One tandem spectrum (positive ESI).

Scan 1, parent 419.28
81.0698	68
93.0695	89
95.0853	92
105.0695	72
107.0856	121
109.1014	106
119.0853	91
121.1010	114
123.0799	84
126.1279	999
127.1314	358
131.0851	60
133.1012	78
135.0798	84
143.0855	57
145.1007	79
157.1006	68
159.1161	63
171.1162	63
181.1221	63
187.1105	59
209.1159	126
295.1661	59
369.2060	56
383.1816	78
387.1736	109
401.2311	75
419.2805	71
Small ions: 143.0855 C11H11+, 131.0851 C10H11+, 126.1279 C8H16N+, 121.1010 C9H13+, 119.0853 C9H11+, 109.1014 C8H13+, 107.0856 C8H11+, 105.0695 C8H9+, 95.0853 C7H11+, 93.0695 C7H9+, 81.0698 C6H9+. No formula scored well. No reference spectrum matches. tR 601 s.

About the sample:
Source given for the study: environmental samples
Acquired on: Q Exactive
Preparation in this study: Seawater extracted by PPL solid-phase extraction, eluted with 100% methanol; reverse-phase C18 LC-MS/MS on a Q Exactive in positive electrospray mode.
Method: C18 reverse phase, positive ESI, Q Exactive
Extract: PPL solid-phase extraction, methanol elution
Material: seawater dissolved organic matter
Latitude and longitude as deposited: 34.85 N, 121.49 W
Data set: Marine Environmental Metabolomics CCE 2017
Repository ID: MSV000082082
